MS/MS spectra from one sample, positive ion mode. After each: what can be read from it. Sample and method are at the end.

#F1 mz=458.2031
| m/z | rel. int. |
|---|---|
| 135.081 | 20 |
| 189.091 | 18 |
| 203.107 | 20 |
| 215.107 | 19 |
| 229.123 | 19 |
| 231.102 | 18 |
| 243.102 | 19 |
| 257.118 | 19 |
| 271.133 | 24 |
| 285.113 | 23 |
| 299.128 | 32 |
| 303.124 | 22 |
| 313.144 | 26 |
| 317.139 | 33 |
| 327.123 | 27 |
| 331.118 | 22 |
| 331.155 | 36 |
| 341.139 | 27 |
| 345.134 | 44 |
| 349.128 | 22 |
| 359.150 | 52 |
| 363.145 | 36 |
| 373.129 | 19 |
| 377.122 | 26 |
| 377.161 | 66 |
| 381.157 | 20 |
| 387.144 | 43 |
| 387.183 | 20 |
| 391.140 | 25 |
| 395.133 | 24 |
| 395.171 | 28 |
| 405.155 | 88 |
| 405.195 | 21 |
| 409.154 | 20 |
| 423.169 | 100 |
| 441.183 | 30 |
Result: Likely formula C21H28O10 ([M+NH4]+, ion C21H32NO10+). Eluted at 5.2 min.
Assigned peaks: 405.155 C21H25O8+ (2 H2O + NH3 lost); 395.171 C20H27O8+ (CH5NO2 lost); 395.133 C19H23O9+ (C2H9NO lost); 391.140 C20H23O8+ (CH9NO2 lost); 387.144 C21H23O7+ (H9NO3 lost); 377.161 C20H25O7+ (CH7NO3 lost); 373.129 C20H21O7+ (CH11NO3 lost); 363.145 C19H23O7+ (C2H9NO3 lost); 359.150 C20H23O6+ (CH9NO4 lost); 349.128 C18H21O7+ (C3H11NO3 lost); 345.134 C19H21O6+ (C2H11NO4 lost); 341.139 C20H21O5+ (CH11NO5 lost); 331.155 C19H23O5+ (C2H9NO5 lost); 331.118 C18H19O6+ (C3H13NO4 lost); 327.123 C19H19O5+ (C2H13NO5 lost); 317.139 C18H21O5+ (C3H11NO5 lost); 313.144 C19H21O4+ (C2H11NO6 lost); 299.128 C18H19O4+ (C3H13NO6 lost); 243.102 C15H15O3+; 231.102 C14H15O3+; 229.123 C15H17O2+; 215.107 C14H15O2+; 203.107 C13H15O2+; 189.091 C12H13O2+; 135.081 C9H11O+

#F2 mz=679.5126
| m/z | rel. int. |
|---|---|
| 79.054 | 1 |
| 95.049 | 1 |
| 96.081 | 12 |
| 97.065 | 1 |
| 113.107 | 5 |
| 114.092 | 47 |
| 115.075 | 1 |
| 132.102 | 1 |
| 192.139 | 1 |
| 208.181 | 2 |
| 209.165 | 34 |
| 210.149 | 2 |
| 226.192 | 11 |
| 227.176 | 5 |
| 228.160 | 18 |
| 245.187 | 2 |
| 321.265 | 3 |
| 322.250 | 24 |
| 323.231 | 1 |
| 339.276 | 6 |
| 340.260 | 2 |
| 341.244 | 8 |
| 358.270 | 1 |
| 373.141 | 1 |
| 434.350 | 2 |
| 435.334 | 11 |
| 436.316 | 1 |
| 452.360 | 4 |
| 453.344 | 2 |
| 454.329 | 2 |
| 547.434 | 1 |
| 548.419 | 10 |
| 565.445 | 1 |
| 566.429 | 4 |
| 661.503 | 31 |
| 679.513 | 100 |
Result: Best ion formula, uncertain: C36H67N6O6+. Eluted at 5.2 min.
Assigned peaks: 679.513 precursor; 661.503 C36H65N6O5+ (H2O lost); 566.429 C30H56N5O5+ (C6H11NO lost); 548.419 C30H54N5O4+ (C6H13NO2 lost); 454.329 C24H44N3O5+; 452.360 C24H46N5O3+; 435.334 C24H43N4O3+; 434.350 C24H44N5O2+; 341.244 C18H33N2O4+; 340.260 C18H34N3O3+; 339.276 C18H35N4O2+; 322.250 C18H32N3O2+; 321.265 C18H33N4O+; 228.160 C12H22NO3+; 227.176 C12H23N2O2+; 226.192 C12H24N3O+; 210.149 C12H20NO2+; 209.165 C12H21N2O+; 208.181 C12H22N3+; 114.092 C6H12NO+; 113.107 C6H13N2+; 96.081 C6H10N+

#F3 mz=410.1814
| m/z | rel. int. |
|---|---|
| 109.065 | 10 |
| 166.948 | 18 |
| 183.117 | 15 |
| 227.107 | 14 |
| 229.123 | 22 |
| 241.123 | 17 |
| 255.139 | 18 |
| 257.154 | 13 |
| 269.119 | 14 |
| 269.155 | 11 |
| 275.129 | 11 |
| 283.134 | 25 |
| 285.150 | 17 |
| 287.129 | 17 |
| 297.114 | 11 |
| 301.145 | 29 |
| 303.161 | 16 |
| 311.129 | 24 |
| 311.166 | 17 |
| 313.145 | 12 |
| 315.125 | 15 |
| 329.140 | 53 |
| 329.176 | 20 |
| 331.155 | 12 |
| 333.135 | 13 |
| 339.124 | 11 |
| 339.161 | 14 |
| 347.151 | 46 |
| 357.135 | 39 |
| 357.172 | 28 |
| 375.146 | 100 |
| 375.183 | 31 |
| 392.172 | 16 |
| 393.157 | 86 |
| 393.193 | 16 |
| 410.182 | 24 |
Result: Likely formula C20H24O8 ([M+NH4]+, ion C20H28NO8+). Eluted at 5.2 min.

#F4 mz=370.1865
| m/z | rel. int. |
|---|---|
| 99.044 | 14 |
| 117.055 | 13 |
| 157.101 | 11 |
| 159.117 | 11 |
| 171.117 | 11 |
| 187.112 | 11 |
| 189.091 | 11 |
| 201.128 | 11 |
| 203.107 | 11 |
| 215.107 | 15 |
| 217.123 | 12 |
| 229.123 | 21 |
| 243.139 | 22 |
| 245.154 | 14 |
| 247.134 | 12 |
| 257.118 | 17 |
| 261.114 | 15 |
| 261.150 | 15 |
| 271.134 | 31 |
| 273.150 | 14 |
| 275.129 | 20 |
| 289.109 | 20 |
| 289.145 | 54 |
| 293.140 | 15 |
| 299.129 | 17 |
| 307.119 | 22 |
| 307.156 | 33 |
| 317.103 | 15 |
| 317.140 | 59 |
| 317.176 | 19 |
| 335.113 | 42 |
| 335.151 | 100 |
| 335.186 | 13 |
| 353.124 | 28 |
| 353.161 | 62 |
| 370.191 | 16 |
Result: Likely formula C18H24O7 ([M+NH4]+, ion C18H28NO7+). Eluted at 5.2 min.

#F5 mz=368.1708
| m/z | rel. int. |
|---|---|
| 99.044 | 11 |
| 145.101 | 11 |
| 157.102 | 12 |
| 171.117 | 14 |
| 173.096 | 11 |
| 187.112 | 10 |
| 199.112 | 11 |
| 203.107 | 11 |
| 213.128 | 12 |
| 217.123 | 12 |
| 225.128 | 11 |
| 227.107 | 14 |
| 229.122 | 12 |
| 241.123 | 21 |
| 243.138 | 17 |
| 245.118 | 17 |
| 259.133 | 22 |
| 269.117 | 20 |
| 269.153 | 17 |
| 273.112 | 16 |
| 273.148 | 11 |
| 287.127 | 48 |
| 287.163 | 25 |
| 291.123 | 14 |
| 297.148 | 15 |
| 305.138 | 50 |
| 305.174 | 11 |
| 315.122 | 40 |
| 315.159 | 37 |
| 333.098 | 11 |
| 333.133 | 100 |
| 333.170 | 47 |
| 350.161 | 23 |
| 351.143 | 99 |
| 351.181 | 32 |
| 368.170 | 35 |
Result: The ion is C18H26NO7+. Eluted at 5.3 min.
Assigned peaks: 368.170 precursor; 351.143 C18H23O7+ (NH3 lost); 350.161 C18H24NO6+ (H2O lost); 291.123 C16H19O5+ (C2H7NO2 lost); 287.127 C17H19O4+ (CH7NO3 lost); 273.112 C16H17O4+ (C2H9NO3 lost); 269.117 C17H17O3+ (CH9NO4 lost); 259.133 C16H19O3+ (C2H7NO4 lost); 245.118 C15H17O3+ (C3H9NO4 lost); 243.138 C16H19O2+ (C2H7NO5 lost); 241.123 C16H17O2+ (C2H9NO5 lost); 229.122 C15H17O2+ (C3H9NO5 lost); 227.107 C15H15O2+ (C3H11NO5 lost); 225.128 C16H17O+ (C2H9NO6 lost); 217.123 C14H17O2+ (C4H9NO5 lost); 213.128 C15H17O+ (C3H9NO6 lost); 203.107 C13H15O2+ (C5H11NO5 lost); 199.112 C14H15O+ (C4H11NO6 lost); 187.112 C13H15O+ (C5H11NO6 lost); 173.096 C12H13O+ (C6H13NO6 lost); 171.117 C13H15+ (C5H11NO7 lost); 157.102 C12H13+; 145.101 C11H13+; 99.044 C5H7O2+

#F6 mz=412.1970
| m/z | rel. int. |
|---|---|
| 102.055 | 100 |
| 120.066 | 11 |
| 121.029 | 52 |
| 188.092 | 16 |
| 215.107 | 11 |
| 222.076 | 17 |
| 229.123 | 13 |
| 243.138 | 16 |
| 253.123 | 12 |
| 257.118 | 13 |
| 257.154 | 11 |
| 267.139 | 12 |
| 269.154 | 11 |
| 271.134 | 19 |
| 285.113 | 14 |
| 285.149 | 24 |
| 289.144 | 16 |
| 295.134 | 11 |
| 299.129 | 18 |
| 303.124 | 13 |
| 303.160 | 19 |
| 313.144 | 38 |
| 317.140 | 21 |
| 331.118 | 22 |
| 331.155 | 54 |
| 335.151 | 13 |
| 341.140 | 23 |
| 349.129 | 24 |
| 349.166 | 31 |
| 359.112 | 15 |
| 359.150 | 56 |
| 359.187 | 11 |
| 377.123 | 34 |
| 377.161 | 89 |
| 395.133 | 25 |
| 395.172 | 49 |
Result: The ion is C20H30NO8+. This scan alone may not settle the call. Eluted at 5.3 min.
Assigned peaks: 377.161 C20H25O7+ (H2O + NH3 lost); 359.150 C20H23O6+ (2 H2O + NH3 lost); 349.166 C19H25O6+ (CH5NO2 lost); 349.129 C18H21O7+ (C2H9NO lost); 341.140 C20H21O5+ (H9NO3 lost); 331.155 C19H23O5+ (CH7NO3 lost); 331.118 C18H19O6+ (C2H11NO2 lost); 317.140 C18H21O5+ (C2H9NO3 lost); 313.144 C19H21O4+ (CH9NO4 lost); 303.160 C18H23O4+ (C2H7NO4 lost); 303.124 C17H19O5+ (C3H11NO3 lost); 299.129 C18H19O4+ (C2H11NO4 lost); 295.134 C19H19O3+ (CH11NO5 lost); 289.144 C17H21O4+ (C3H9NO4 lost); 285.149 C18H21O3+ (C2H9NO5 lost); 285.113 C17H17O4+ (C3H13NO4 lost); 271.134 C17H19O3+ (C3H11NO5 lost); 269.154 C18H21O2+ (C2H9NO6 lost); 267.139 C18H19O2+ (C2H11NO6 lost); 257.154 C17H21O2+ (C3H9NO6 lost); 253.123 C17H17O2+ (C3H13NO6 lost); 243.138 C16H19O2+ (C4H11NO6 lost); 229.123 C15H17O2+ (C5H13NO6 lost); 222.076 C11H12NO4+ (C9H18O4 lost); 215.107 C14H15O2+ (C6H15NO6 lost); 188.092 C8H14NO4+; 121.029 C7H5O2+

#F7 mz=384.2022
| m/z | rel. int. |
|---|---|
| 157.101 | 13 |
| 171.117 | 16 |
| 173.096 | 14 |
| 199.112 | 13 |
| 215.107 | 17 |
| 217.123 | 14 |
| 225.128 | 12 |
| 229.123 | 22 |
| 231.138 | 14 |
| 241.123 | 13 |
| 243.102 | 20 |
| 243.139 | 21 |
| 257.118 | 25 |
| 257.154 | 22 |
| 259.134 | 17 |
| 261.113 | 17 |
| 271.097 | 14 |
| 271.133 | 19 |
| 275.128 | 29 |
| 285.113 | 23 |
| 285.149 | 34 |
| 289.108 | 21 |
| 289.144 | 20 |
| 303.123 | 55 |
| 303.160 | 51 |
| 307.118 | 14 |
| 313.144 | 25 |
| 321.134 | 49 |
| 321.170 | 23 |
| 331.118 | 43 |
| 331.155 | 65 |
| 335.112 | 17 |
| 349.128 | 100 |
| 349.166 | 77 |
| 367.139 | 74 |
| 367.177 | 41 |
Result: Likely formula C19H26O7 ([M+NH4]+, ion C19H30NO7+). Eluted at 5.3 min.
Assigned peaks: 367.177 C19H27O7+ (NH3 lost); 349.166 C19H25O6+ (H2O + NH3 lost); 331.155 C19H23O5+ (2 H2O + NH3 lost); 321.170 C18H25O5+ (CH5NO2 lost); 321.134 C17H21O6+ (C2H9NO lost); 313.144 C19H21O4+ (H9NO3 lost); 307.118 C16H19O6+ (C3H11NO lost); 303.160 C18H23O4+ (CH7NO3 lost); 303.123 C17H19O5+ (C2H11NO2 lost); 289.144 C17H21O4+ (C2H9NO3 lost); 289.108 C16H17O5+ (C3H13NO2 lost); 285.149 C18H21O3+ (CH9NO4 lost); 285.113 C17H17O4+ (C2H13NO3 lost); 275.128 C16H19O4+ (C3H11NO3 lost); 271.133 C17H19O3+ (C2H11NO4 lost); 271.097 C16H15O4+ (C3H15NO3 lost); 259.134 C16H19O3+ (C3H11NO4 lost); 257.154 C17H21O2+ (C2H9NO5 lost); 257.118 C16H17O3+ (C3H13NO4 lost); 243.139 C16H19O2+ (C3H11NO5 lost); 241.123 C16H17O2+ (C3H13NO5 lost); 231.138 C15H19O2+ (C4H11NO5 lost); 225.128 C16H17O+ (C3H13NO6 lost); 217.123 C14H17O2+ (C5H13NO5 lost); 199.112 C14H15O+ (C5H15NO6 lost); 173.096 C12H13O+; 171.117 C13H15+; 157.101 C12H13+

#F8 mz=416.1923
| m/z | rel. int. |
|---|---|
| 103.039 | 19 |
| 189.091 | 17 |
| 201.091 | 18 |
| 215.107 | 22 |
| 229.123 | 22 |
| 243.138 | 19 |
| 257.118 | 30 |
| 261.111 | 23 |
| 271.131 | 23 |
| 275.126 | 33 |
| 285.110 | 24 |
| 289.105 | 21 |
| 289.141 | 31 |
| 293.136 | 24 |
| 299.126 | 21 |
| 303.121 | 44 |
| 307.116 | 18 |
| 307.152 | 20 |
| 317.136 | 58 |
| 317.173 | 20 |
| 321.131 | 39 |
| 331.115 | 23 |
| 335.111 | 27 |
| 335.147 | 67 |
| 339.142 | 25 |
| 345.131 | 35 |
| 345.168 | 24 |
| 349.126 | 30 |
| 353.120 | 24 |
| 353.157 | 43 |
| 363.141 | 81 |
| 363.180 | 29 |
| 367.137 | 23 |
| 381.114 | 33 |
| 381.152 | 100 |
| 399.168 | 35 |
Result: The ion is C19H30NO9+. This scan alone may not settle the call. Eluted at 5.3 min.

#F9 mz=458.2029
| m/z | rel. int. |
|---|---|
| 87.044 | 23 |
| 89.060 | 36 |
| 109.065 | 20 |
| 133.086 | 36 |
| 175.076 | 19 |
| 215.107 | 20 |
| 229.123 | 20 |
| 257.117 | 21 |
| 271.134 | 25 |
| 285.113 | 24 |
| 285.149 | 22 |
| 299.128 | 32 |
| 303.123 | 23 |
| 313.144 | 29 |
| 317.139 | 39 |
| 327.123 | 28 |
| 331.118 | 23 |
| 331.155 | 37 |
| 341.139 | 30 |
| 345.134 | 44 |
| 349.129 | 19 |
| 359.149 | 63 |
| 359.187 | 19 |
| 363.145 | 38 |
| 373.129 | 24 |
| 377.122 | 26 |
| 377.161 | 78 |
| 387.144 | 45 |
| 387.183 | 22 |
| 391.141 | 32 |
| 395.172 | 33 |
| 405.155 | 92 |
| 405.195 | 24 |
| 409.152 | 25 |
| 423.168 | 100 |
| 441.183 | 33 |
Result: Likely formula C21H28O10 ([M+NH4]+, ion C21H32NO10+). Eluted at 5.3 min.
Assigned peaks: 405.155 C21H25O8+ (2 H2O + NH3 lost); 395.172 C20H27O8+ (CH5NO2 lost); 387.144 C21H23O7+ (H9NO3 lost); 377.161 C20H25O7+ (CH7NO3 lost); 373.129 C20H21O7+ (CH11NO3 lost); 363.145 C19H23O7+ (C2H9NO3 lost); 359.149 C20H23O6+ (CH9NO4 lost); 349.129 C18H21O7+ (C3H11NO3 lost); 345.134 C19H21O6+ (C2H11NO4 lost); 341.139 C20H21O5+ (CH11NO5 lost); 331.155 C19H23O5+ (C2H9NO5 lost); 331.118 C18H19O6+ (C3H13NO4 lost); 327.123 C19H19O5+ (C2H13NO5 lost); 317.139 C18H21O5+ (C3H11NO5 lost); 313.144 C19H21O4+ (C2H11NO6 lost); 299.128 C18H19O4+ (C3H13NO6 lost); 285.149 C18H21O3+ (C3H11NO7 lost); 229.123 C15H17O2+; 215.107 C14H15O2+; 175.076 C11H11O2+; 133.086 C6H13O3+; 109.065 C7H9O+; 89.060 C4H9O2+; 87.044 C4H7O2+

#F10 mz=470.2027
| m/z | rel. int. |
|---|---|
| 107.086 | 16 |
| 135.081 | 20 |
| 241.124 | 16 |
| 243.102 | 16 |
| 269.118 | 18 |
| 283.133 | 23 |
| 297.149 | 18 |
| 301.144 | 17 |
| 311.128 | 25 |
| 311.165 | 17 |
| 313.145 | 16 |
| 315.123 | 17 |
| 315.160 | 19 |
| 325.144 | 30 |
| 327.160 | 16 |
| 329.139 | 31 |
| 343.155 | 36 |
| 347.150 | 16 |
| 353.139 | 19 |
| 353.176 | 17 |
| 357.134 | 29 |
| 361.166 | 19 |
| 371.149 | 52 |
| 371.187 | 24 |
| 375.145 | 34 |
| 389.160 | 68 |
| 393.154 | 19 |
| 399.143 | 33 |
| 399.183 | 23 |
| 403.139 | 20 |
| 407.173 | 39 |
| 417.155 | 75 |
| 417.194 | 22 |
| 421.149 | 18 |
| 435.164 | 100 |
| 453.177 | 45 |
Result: Likely formula C22H28O10 ([M+NH4]+, ion C22H32NO10+). Eluted at 5.4 min.
Assigned peaks: 453.177 C22H29O10+ (NH3 lost); 421.149 C21H25O9+ (CH7NO lost); 417.155 C22H25O8+ (2 H2O + NH3 lost); 403.139 C21H23O8+ (CH9NO2 lost); 393.154 C20H25O8+ (C2H7NO2 lost); 389.160 C21H25O7+ (CH7NO3 lost); 375.145 C20H23O7+ (C2H9NO3 lost); 371.149 C21H23O6+ (CH9NO4 lost); 357.134 C20H21O6+ (C2H11NO4 lost); 353.139 C21H21O5+ (CH11NO5 lost); 347.150 C19H23O6+ (C3H9NO4 lost); 343.155 C20H23O5+ (C2H9NO5 lost); 329.139 C19H21O5+ (C3H11NO5 lost); 327.160 C20H23O4+ (C2H9NO6 lost); 325.144 C20H21O4+ (C2H11NO6 lost); 315.160 C19H23O4+ (C3H9NO6 lost); 313.145 C19H21O4+ (C3H11NO6 lost); 311.165 C20H23O3+ (C2H9NO7 lost); 311.128 C19H19O4+ (C3H13NO6 lost); 301.144 C18H21O4+ (C4H11NO6 lost); 297.149 C19H21O3+ (C3H11NO7 lost); 243.102 C15H15O3+; 135.081 C9H11O+; 107.086 C8H11+

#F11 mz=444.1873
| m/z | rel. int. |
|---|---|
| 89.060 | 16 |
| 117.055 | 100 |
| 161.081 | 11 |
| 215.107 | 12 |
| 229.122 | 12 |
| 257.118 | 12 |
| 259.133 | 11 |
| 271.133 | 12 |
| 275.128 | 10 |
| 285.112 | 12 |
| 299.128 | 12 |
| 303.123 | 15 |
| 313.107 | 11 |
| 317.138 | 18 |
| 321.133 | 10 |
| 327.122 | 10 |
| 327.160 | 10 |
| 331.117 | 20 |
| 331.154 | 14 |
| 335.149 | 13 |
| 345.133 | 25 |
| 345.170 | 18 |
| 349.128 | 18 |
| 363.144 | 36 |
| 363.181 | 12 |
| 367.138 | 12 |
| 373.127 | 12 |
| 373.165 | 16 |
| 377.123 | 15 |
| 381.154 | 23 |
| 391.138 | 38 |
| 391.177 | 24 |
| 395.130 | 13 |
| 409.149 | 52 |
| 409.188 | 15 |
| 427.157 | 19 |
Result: Likely formula C20H26O10 ([M+NH4]+, ion C20H30NO10+). Eluted at 5.4 min.
Assigned peaks: 409.149 C20H25O9+ (H2O + NH3 lost); 381.154 C19H25O8+ (CH5NO2 lost); 377.123 C19H21O8+ (CH9NO2 lost); 367.138 C18H23O8+ (C2H7NO2 lost); 363.144 C19H23O7+ (CH7NO3 lost); 349.128 C18H21O7+ (C2H9NO3 lost); 345.133 C19H21O6+ (CH9NO4 lost); 335.149 C18H23O6+ (C2H7NO4 lost); 331.154 C19H23O5+ (CH7NO5 lost); 331.117 C18H19O6+ (C2H11NO4 lost); 327.122 C19H19O5+ (CH11NO5 lost); 321.133 C17H21O6+ (C3H9NO4 lost); 317.138 C18H21O5+ (C2H9NO5 lost); 313.107 C18H17O5+ (C2H13NO5 lost); 303.123 C17H19O5+ (C3H11NO5 lost); 299.128 C18H19O4+ (C2H11NO6 lost); 285.112 C17H17O4+ (C3H13NO6 lost); 275.128 C16H19O4+ (C4H11NO6 lost); 271.133 C17H19O3+ (C3H11NO7 lost); 259.133 C16H19O3+ (C4H11NO7 lost); 229.122 C15H17O2+; 215.107 C14H15O2+; 161.081 C7H13O4+; 117.055 C5H9O3+; 89.060 C4H9O2+

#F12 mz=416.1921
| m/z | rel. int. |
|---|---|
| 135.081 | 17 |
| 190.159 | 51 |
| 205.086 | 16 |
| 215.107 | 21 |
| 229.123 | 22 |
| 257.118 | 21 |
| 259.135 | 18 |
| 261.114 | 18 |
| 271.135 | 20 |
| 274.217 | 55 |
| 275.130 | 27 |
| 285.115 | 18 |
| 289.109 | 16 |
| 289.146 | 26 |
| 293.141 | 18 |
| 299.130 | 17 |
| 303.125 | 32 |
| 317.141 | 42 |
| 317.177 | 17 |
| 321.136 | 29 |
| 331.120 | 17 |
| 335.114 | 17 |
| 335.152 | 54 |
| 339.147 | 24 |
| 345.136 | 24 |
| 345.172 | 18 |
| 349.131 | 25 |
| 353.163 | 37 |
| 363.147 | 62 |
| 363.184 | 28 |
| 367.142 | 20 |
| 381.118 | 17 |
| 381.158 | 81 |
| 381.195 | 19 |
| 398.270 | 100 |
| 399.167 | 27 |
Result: The ion is C19H30NO9+. This ion alone may not settle the call. Eluted at 5.4 min.

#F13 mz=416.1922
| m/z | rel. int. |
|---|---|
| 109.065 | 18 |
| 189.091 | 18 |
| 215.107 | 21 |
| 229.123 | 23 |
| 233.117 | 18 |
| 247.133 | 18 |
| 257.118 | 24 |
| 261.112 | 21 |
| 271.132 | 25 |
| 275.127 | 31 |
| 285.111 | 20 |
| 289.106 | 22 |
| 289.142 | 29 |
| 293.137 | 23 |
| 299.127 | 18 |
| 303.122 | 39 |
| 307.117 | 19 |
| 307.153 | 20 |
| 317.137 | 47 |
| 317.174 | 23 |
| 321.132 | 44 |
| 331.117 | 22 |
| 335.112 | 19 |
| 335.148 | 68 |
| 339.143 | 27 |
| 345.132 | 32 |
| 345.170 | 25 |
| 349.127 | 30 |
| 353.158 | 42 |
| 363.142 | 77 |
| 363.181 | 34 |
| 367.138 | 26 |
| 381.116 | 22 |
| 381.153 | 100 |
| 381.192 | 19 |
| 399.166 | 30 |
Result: Likely formula C19H26O9 ([M+NH4]+, ion C19H30NO9+). Eluted at 5.5 min.

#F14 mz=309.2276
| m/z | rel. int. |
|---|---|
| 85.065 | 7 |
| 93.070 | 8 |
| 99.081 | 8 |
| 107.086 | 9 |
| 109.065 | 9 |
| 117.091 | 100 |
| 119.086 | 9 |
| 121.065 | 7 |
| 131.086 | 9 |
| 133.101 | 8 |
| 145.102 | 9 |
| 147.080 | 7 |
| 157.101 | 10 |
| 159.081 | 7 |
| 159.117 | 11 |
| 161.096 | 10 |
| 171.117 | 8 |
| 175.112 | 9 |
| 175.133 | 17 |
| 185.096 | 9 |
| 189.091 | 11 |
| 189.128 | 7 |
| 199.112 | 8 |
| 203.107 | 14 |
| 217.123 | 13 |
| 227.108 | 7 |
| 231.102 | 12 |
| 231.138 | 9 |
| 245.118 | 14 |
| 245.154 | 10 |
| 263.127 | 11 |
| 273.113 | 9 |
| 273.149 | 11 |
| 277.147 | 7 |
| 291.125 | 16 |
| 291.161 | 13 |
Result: [M+H]+ of C15H32O6; a weak lead is PPG (5), CC(O)COC(C)COC(C)COC(C)COC(C)CO or something close to it. Eluted at 5.5 min.
Assigned peaks: 175.133 C9H19O3+ (C6H14O3 lost); 161.096 C11H13O+ (C4H20O5 lost); 159.117 C12H15+ (C3H18O6 lost); 157.101 C12H13+ (C3H20O6 lost); 147.080 C10H11O+ (C5H22O5 lost); 145.102 C11H13+ (C4H20O6 lost); 133.101 C10H13+ (C5H20O6 lost); 131.086 C10H11+ (C5H22O6 lost); 121.065 C8H9O+ (C7H24O5 lost); 119.086 C9H11+ (C6H22O6 lost); 117.091 C6H13O2+ (C9H20O4 lost); 109.065 C7H9O+; 107.086 C8H11+; 99.081 C6H11O+; 93.070 C7H9+; 85.065 C5H9O+

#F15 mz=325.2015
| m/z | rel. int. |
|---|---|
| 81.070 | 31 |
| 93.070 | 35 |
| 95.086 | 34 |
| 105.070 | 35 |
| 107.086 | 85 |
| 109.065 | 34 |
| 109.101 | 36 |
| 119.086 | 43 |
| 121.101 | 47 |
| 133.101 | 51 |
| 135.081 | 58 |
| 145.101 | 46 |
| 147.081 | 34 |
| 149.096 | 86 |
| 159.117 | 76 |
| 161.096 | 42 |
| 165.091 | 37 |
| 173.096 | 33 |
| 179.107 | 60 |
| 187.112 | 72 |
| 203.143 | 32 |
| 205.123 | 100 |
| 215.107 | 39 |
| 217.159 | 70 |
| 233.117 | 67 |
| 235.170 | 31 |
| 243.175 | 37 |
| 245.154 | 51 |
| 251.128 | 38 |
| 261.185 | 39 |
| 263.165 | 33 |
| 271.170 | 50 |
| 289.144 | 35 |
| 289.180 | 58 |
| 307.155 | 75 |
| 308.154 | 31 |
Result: Likely formula C18H28O5 ([M+H]+, ion C18H29O5+). Eluted at 5.5 min.
Assigned peaks: 289.180 C18H25O3+ (2 H2O lost); 271.170 C18H23O2+ (3 H2O lost); 263.165 C16H23O3+ (C2H6O2 lost); 261.185 C17H25O2+ (CH2O2 + H2O lost); 251.128 C14H19O4+ (C4H10O lost); 245.154 C16H21O2+ (C2H8O3 lost); 243.175 C17H23O+ (CH6O4 lost); 235.170 C15H23O2+ (C3H6O3 lost); 217.159 C15H21O+ (C3H8O4 lost); 205.123 C13H17O2+ (C5H12O3 lost); 203.143 C14H19O+ (C4H10O4 lost); 179.107 C11H15O2+ (C7H14O3 lost); 173.096 C12H13O+ (C6H16O4 lost); 165.091 C10H13O2+ (C8H16O3 lost); 161.096 C11H13O+ (C7H16O4 lost); 159.117 C12H15+ (C6H14O5 lost); 149.096 C10H13O+ (C8H16O4 lost); 147.081 C10H11O+ (C8H18O4 lost); 145.101 C11H13+ (C7H16O5 lost); 135.081 C9H11O+ (C9H18O4 lost); 133.101 C10H13+ (C8H16O5 lost); 121.101 C9H13+; 119.086 C9H11+; 109.101 C8H13+; 109.065 C7H9O+; 107.086 C8H11+; 105.070 C8H9+; 95.086 C7H11+; 93.070 C7H9+; 81.070 C6H9+

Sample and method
Source given for the study: environmental samples
Instrument: Q Exactive
Preparation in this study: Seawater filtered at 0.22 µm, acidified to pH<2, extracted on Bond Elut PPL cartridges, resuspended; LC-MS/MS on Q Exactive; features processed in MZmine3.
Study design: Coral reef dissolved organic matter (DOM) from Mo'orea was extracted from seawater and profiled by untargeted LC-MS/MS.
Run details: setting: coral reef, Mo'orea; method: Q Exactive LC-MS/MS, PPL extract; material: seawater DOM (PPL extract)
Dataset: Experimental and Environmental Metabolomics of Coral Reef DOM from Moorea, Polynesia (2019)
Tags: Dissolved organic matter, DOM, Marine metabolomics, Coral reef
